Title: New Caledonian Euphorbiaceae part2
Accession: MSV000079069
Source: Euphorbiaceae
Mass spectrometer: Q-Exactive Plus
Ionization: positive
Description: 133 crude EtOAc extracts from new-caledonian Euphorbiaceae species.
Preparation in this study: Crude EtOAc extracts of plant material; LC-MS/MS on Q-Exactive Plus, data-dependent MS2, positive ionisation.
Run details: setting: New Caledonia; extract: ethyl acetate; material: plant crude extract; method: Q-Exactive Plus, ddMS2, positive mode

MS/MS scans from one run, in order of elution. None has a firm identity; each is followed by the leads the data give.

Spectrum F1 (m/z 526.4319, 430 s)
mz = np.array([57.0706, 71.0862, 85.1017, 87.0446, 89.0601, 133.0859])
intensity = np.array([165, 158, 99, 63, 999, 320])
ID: Low-mass fragments fit 133.0859 C6H13O3+, 89.0601 C4H9O2+, 87.0446 C4H7O2+, 85.1017 C6H13+, 71.0862 C5H11+. Often a marker: 133.0859 (polyethylene glycol unit), 89.0601 (polyethylene glycol unit); isomers are possible. No confident formula. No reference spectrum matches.

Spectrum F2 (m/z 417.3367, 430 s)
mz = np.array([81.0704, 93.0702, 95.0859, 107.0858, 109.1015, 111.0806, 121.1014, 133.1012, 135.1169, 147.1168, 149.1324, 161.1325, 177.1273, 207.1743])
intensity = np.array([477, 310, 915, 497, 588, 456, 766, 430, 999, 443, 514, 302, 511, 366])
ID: Low-mass fragments fit 161.1325 C12H17+, 149.1324 C11H17+, 147.1168 C11H15+, 135.1169 C10H15+, 133.1012 C10H13+, 121.1014 C9H13+, 111.0806 C7H11O+, 109.1015 C8H13+, 107.0858 C8H11+, 95.0859 C7H11+, 93.0702 C7H9+, 81.0704 C6H9+. No confident formula. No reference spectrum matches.

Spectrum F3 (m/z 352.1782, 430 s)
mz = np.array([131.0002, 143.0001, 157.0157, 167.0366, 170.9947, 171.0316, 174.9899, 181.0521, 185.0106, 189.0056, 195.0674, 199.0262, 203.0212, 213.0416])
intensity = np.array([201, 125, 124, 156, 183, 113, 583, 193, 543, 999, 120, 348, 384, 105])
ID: Likely metal adduct ion. (p = 0.76)

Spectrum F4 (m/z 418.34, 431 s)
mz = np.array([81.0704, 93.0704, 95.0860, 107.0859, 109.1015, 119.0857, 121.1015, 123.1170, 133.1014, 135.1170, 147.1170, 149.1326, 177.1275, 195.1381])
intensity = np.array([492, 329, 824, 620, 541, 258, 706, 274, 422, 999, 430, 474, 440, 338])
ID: Composition C27H45O3+; not identified further. The selected precursor is its M+1 isotope peak. (p = 0.92)

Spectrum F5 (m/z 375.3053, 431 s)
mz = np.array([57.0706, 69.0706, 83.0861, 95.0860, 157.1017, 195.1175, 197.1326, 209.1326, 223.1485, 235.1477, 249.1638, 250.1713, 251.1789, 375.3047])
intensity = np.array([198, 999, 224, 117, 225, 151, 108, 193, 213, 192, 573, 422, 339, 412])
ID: Low-mass fragments fit 157.1017 C12H13+, 95.0860 C7H11+, 83.0861 C6H11+. No confident formula. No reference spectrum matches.

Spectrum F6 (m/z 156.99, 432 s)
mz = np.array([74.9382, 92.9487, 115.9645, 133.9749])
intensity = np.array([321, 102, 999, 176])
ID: Likely inorganic or metal-containing ion. (p = 0.80)

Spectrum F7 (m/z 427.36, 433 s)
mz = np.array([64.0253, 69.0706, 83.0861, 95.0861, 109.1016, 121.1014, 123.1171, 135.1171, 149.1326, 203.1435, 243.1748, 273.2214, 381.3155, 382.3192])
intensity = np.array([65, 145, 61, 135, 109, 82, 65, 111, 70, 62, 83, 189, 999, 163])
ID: Low-mass fragments fit 149.1326 C11H17+, 135.1171 C10H15+, 123.1171 C9H15+, 121.1014 C9H13+, 109.1016 C8H13+, 95.0861 C7H11+, 83.0861 C6H11+. No confident formula. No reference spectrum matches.

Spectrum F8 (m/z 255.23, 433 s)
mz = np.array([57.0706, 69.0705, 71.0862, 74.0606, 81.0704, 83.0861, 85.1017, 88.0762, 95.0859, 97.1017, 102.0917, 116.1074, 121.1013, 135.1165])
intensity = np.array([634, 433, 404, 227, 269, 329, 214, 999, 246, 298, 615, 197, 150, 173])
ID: No confident formula. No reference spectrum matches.
